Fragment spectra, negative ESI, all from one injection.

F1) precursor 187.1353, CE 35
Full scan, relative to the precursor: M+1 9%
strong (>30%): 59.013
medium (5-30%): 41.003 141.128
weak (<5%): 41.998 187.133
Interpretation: Small ions: 141.128 C9H17O-, 59.013 C2H3O2-, 41.003 C2HO-. Elutes at 1.6 min.

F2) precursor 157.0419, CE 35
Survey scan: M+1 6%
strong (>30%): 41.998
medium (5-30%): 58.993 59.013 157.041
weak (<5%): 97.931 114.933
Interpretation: Ranked ion formulas (unconfirmed): C6H6FN2O2- (score 0.09, explains 82%). Elutes at 1.5 min.

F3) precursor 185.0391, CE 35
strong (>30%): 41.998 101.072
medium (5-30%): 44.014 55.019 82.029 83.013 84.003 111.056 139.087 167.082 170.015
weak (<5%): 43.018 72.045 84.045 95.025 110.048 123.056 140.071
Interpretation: Tentative composition C7H9N2O2S-. The spectrum may be mixed. Elutes at 1.5 min.

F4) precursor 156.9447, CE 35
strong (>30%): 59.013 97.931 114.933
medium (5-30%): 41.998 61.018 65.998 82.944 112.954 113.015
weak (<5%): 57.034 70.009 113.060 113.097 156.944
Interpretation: Likely nickel adduct ion: NiC5H2NNa-. (p = 0.86) The spectrum may be mixed. Elutes at 2.0 min.

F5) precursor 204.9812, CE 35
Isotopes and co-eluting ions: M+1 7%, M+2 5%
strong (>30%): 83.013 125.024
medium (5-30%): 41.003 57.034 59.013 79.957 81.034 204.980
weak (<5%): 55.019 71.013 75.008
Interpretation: [M-H]- of C6H6O6S, probably O=S(=O)(O)Oc1cc(O)cc(O)c1. (p = 0.71). Elutes at 1.6 min.
Fragment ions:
  204.980 C6H5O6S- (precursor)
  125.024 C6H5O3- (piece *Oc1cc(O)cc(O)c1)
  83.013 C4H3O2-
  81.034 C5H5O-
  59.013 C2H3O2-
  57.034 C3H5O-
  41.003 C2HO-
Chance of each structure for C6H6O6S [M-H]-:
  O=S(=O)(O)Oc1cc(O)cc(O)c1 (71%)
  none of these (29%)

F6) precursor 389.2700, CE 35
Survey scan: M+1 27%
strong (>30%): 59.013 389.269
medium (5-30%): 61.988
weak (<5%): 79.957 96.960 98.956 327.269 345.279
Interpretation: Tentative composition C24H37O4-. (p = 0.61). Elutes at 1.5 min.
Fragment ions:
  389.269 C24H37O4- (precursor)
  59.013 C2H3O2-

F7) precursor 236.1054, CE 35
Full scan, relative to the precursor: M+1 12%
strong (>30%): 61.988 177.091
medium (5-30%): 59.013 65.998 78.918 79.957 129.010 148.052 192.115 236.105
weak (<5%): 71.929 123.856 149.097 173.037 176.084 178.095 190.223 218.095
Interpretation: Mass differences fit CO2 to 192.115. Small ions: 59.013 C2H3O2-. Ranked ion formulas (unconfirmed): C9H19NO4P- (score 0.22, explains 75%). Elutes at 1.8 min.

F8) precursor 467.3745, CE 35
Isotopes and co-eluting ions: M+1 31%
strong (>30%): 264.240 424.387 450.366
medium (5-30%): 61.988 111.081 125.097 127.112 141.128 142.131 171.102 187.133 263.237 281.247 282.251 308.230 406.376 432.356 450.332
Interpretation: The ion is C28H51O5-. This scan alone may not settle the call. Some main peaks are unassigned, so the spectrum may be mixed. Elutes at 1.4 min.

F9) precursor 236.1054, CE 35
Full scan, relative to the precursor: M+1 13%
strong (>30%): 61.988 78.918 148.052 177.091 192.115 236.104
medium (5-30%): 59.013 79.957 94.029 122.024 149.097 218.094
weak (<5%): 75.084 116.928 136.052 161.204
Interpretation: Mass differences fit CO2 to 192.115. Small ions: 94.029 C5H4NO-, 59.013 C2H3O2-. Ranked ion formulas (unconfirmed): C9H19NO4P- (score 0.17, explains 74%). Elutes at 1.4 min.

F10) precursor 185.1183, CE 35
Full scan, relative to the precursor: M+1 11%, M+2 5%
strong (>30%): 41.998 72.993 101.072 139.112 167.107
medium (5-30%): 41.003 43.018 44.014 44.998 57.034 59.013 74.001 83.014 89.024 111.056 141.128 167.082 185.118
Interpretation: The ion is C10H17O3-. Elutes at 1.7 min.

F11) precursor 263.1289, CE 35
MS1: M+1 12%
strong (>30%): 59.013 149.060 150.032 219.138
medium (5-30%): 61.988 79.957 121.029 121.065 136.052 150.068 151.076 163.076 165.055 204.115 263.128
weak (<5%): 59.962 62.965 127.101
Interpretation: Tentatively Gamma-CEHC, Cc1c(O)cc2c(c1C)OC(C)(CCC(=O)O)CC2 or a related isomer (C15H20O4, [M-H]-). (p = 0.58). Elutes at 1.4 min.
Fragment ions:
  263.128 C15H19O4- (precursor)
  219.138 C14H19O2-
  165.055 C9H9O3-
  163.076 C10H11O2-
  151.076 C9H11O2-
  150.068 C9H10O2-•
  150.032 C8H6O3-•
  149.060 C9H9O2-
  136.052 C8H8O2-•
  121.065 C8H9O-
  121.029 C7H5O2-
  59.013 C2H3O2-
Chance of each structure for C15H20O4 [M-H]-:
  Gamma-CEHC, Cc1c(O)cc2c(c1C)OC(C)(CCC(=O)O)CC2 (10%)
  Cc1c(C)c2c(c(C)c1O)CCC(C)(CC(=O)O)O2 (6%)
  Cc1cc(O)c(C)c2c1OC(C)(CCC(=O)O)CC2 (3%)
  none of these (81%)

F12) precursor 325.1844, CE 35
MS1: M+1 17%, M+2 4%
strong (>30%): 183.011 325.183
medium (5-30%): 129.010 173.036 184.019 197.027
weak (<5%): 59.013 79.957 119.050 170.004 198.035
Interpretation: Tentatively 4-dodecan-6-ylbenzenesulfonic acid, CCCCCCC(CCCCC)c1ccc(S(=O)(=O)O)cc1 or a related isomer (C18H30O3S, [M-H]-). (p = 0.52). Elutes at 1.8 min.
Fragment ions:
  325.183 C18H29O3S- (precursor)
  197.027 C9H9O3S-
  184.019 C8H8O3S-•
  183.011 C8H7O3S-
  59.013 C2H3O2-
Chance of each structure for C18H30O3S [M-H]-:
  4-dodecan-3-ylbenzenesulfonic acid, CCCCCCCCCC(CC)c1ccc(S(=O)(=O)O)cc1 (30%)
  4-dodecan-2-ylbenzenesulfonic acid, CCCCCCCCCCC(C)c1ccc(S(=O)(=O)O)cc1 (9%)
  4-dodecan-6-ylbenzenesulfonic acid, CCCCCCC(CCCCC)c1ccc(S(=O)(=O)O)cc1 (3%)
  4-(4,6,8-trimethylnonan-3-yl)benzenesulfonic acid, CCC(c1ccc(S(=O)(=O)O)cc1)C(C)CC(C)CC(C)C (3%)
  none of these (55%)

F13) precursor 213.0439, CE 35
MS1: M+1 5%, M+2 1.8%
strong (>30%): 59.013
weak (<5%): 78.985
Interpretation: Tentative composition C6H13O6S-. (p = 0.51). Elutes at 1.5 min.
Fragment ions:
  59.013 C2H3O2-

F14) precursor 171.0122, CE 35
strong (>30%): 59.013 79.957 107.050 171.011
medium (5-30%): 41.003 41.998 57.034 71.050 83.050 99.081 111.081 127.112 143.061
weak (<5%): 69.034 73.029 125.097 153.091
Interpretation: [M-H]- of C7H8O3S, probably p-Toluenesulfonic acid, Cc1ccc(S(=O)(=O)O)cc1. (p = 0.80) The spectrum may be mixed. Elutes at 1.4 min.
Fragment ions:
  171.011 C7H7O3S- (precursor)
  107.050 C7H7O-
  83.050 C5H7O-
  71.050 C4H7O-
  59.013 C2H3O2-
  57.034 C3H5O-
  41.003 C2HO-
Chance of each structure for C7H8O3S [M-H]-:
  p-Toluenesulfonic acid, Cc1ccc(S(=O)(=O)O)cc1 (80%)
  2-Methylbenzenesulfonic acid, Cc1ccccc1S(=O)(=O)O (5%)
  none of these (15%)

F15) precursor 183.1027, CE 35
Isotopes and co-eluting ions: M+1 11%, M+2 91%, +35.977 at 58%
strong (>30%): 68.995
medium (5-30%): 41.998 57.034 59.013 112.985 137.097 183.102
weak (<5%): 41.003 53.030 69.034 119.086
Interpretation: Tentative composition C10H15O3-. Some main peaks are unassigned, so the spectrum may be mixed. Elutes at 2.0 min.

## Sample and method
Organism or sample type: Homo sapiens
MS platform: Thermo Orbitrap Fusion Lumos Tribrid
Study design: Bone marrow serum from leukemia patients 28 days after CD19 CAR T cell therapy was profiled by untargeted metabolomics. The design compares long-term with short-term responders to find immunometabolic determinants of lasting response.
Time: day 28 after CAR T infusion
Treatment: CD19 CAR T cell therapy
Clinical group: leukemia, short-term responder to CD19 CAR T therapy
Material: bone marrow serum
Method: HILIC negative
Title: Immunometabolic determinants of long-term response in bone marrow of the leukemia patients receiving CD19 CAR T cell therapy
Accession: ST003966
